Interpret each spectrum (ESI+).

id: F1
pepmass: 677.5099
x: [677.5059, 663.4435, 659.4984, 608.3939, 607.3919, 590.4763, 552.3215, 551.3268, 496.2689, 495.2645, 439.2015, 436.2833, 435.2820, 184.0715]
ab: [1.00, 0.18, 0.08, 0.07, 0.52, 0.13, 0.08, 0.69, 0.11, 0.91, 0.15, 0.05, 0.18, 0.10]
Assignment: Ion formula probably C37H70N2NaO7+. Another ion of the same compound would help confirm this. Some main peaks are unassigned, so the spectrum may be mixed. Observed at 915 s.

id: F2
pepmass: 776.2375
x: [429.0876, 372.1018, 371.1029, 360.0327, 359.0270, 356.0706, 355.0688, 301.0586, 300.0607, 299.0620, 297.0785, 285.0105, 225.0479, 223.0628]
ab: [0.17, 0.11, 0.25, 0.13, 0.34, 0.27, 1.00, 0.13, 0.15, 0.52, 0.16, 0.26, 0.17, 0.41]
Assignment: Reads as siloxane background ion. Observed at 940 s.

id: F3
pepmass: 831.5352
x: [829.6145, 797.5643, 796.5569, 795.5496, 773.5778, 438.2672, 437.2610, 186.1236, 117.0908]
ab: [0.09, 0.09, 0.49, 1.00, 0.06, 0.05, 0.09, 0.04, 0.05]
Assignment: Mass differences fit HCl to 795.5496. By mass alone: 117.0908 C6H13O2+. Observed at 949 s.

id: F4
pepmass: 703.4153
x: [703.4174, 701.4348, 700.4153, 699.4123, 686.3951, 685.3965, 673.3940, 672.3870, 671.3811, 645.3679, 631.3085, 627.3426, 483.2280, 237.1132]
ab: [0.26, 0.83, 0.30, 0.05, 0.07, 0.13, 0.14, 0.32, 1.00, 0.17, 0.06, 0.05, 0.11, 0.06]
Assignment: Mass differences fit H2O to 685.3965, CH4O to 671.3811. Observed at 971 s.

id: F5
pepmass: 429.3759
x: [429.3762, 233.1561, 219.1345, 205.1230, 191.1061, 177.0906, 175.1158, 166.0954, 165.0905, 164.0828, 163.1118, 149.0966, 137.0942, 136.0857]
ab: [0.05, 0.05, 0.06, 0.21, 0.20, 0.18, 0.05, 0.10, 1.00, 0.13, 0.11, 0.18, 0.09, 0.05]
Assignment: Composition C29H49O2+; not identified further. Class: Prenol lipids. This scan alone may not settle the call. Observed at 976 s.
Peak formulas, by exact mass: 149.0966 = C10H13O+; 163.1118 = C11H15O+; 164.0828 = C10H12O2+•; 165.0905 = C10H13O2+; 177.0906 = C11H13O2+; 191.1061 = C12H15O2+; 429.3762 = C29H49O2+ (precursor)
Possible structures for C29H48O2 [M+H]+ (probability): C=C(C)CCCC(C)CCCC(C)CCCC1(C)CCc2c(C)c(O)c(C)c(C)c2O1 30%; C=C(C)C(CCC(C)CCCC(C)C)CCC1(C)CCc2c(C)c(O)c(C)c(C)c2O1 3%; something else 67%

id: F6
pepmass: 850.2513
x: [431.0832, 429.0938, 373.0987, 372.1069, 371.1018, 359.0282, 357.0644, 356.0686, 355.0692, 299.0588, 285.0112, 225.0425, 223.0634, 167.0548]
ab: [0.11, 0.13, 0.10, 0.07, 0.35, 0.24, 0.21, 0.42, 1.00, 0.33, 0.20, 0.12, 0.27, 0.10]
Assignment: Reads as siloxane background ion. Observed at 990 s.

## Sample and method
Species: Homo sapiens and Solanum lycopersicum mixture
Mass spectrometer: maXis
Study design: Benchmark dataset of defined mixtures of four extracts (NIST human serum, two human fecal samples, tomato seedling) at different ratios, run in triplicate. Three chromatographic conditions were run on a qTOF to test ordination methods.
Serum percent: 25
Extract: 70/30 methanol/water, SPE Oasis HLB
Material: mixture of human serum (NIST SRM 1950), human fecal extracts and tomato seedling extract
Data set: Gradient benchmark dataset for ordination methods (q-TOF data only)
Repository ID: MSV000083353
